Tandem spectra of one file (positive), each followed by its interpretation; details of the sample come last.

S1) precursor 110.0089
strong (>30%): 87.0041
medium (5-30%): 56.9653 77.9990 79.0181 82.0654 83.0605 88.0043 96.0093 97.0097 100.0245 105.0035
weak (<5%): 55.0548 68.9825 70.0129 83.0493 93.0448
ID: Reads as magnesium adduct ion (MgC3H4NO2+). It comes off at 27 s.

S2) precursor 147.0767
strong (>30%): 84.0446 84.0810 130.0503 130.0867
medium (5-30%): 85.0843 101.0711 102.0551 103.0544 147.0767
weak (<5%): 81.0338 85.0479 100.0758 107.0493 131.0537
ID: [M+H]+ of C5H10N2O3, probably Glutamine, NC(=O)CCC(N)C(=O)O. Likely class: Carboxylic acids and derivatives. It comes off at 28 s.
Possible structures for C5H10N2O3 [M+H]+ (probability): Glutamine, NC(=O)CCC(N)C(=O)O (0.88); none of these (0.12)
Assigned peaks: m/z 84.0446 C4H6NO+ (CH5NO2 lost); m/z 101.0711 C4H9N2O+ (CH2O2 lost); m/z 102.0551 C4H8NO2+ (CH3NO lost); m/z 130.0503 C5H8NO3+ (NH3 lost); m/z 147.0767 C5H11N2O3+ (precursor)

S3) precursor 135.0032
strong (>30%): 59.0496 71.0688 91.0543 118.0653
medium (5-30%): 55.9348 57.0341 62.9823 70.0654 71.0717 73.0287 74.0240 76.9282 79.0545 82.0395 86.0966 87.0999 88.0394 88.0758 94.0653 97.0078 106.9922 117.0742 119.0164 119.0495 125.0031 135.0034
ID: No annotation. It comes off at 28 s.

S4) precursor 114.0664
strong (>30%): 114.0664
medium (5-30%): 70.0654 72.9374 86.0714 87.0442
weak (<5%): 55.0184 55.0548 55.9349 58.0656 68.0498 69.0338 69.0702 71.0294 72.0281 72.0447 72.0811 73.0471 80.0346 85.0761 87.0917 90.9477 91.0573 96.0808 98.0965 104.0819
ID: Composition C4H8N3O+; not identified further. It comes off at 26 s.

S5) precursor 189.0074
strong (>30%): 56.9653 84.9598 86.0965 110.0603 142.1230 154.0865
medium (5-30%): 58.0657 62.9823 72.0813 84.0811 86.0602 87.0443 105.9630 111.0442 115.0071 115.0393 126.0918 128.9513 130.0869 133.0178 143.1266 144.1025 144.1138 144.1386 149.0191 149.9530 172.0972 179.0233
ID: Reads as calcium adduct ion (CaC5H9O5+). A better scan would help confirm this. It comes off at 26 s.

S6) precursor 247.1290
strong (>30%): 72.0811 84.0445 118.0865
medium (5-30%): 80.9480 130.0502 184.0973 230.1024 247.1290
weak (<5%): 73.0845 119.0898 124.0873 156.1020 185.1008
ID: [M+H]+ of C10H18N2O5, probably gamma-glutamylvaline, CC(C)C(NC(=O)CCC(N)C(=O)O)C(=O)O. Likely class: Carboxylic acids and derivatives. It comes off at 28 s.
Possible structures for C10H18N2O5 [M+H]+ (probability): gamma-glutamylvaline, CC(C)C(NC(=O)CCC(N)C(=O)O)C(=O)O (0.70); 2-amino-5-[[(1S)-1-carboxybutyl]amino]-5-oxopentanoic acid, CCCC(NC(=O)CCC(N)C(=O)O)C(=O)O (0.04); none of these (0.26)
Assigned peaks: m/z 72.0811 C4H10N+ valine immonium; m/z 84.0445 C4H6NO+; m/z 118.0865 C5H12NO2+; m/z 130.0502 C5H8NO3+; m/z 156.1020 C8H14NO2+ (C2H5NO3 lost); m/z 184.0973 C9H14NO3+ (CH5NO2 lost); m/z 230.1024 C10H16NO5+ (NH3 lost); m/z 247.1290 C10H19N2O5+ (precursor)

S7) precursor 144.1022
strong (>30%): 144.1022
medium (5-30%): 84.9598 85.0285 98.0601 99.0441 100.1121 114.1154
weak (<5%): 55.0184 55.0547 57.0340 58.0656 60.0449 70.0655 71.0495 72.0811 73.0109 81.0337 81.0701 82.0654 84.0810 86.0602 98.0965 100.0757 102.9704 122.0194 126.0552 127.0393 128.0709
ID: Ion formula probably C7H14NO2+. It comes off at 26 s.
Assigned peaks: m/z 55.0184 C3H3O+ (C4H11NO lost); m/z 55.0547 C4H7+ (C3H7NO2 lost); m/z 57.0340 C3H5O+ (C4H9NO lost); m/z 58.0656 C3H8N+ (C4H6O2 lost); m/z 60.0449 C2H6NO+ (C5H8O lost); m/z 70.0655 C4H8N+ (C3H6O2 lost); m/z 71.0495 C4H7O+ (C3H7NO lost); m/z 72.0811 C4H10N+ (C3H4O2 lost); m/z 81.0337 C5H5O+ (C2H9NO lost); m/z 81.0701 C6H9+ (CH5NO2 lost); m/z 84.0810 C5H10N+ (C2H4O2 lost); m/z 85.0285 C4H5O2+ (C3H9N lost); m/z 86.0602 C4H8NO+ (C3H6O lost); m/z 98.0601 C5H8NO+ (C2H6O lost); m/z 98.0965 C6H12N+ (CH2O2 lost); m/z 99.0441 C5H7O2+ (C2H7N lost); m/z 100.0757 C5H10NO+ (C2H4O lost); m/z 100.1121 C6H14N+ (CO2 lost); m/z 128.0709 C6H10NO2+ (CH4 lost); m/z 144.1022 C7H14NO2+ (precursor)

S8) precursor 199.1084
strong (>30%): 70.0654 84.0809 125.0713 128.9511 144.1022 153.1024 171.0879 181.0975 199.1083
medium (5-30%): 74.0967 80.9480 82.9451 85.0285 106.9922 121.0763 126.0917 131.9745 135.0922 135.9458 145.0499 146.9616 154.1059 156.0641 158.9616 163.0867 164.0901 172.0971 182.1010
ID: Ion formula probably C9H15N2O3+. It comes off at 27 s.
Assigned peaks: m/z 70.0654 C4H8N+; m/z 74.0967 C4H12N+; m/z 84.0809 C5H10N+; m/z 85.0285 C4H5O2+; m/z 121.0763 C7H9N2+ (C2H6O3 lost); m/z 125.0713 C6H9N2O+ (C3H6O2 lost); m/z 126.0917 C7H12NO+ (C2H3NO2 lost); m/z 135.0922 C8H11N2+ (CH2O2 + H2O lost); m/z 144.1022 C7H14NO2+ (C2HNO lost); m/z 153.1024 C8H13N2O+ (CH2O2 lost); m/z 163.0867 C9H11N2O+ (2 H2O lost); m/z 172.0971 C8H14NO3+ (HCN lost); m/z 181.0975 C9H13N2O2+ (H2O lost); m/z 199.1083 C9H15N2O3+ (precursor)

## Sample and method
Organism or sample type: Homo sapiens
Instrument: Q Exactive
Study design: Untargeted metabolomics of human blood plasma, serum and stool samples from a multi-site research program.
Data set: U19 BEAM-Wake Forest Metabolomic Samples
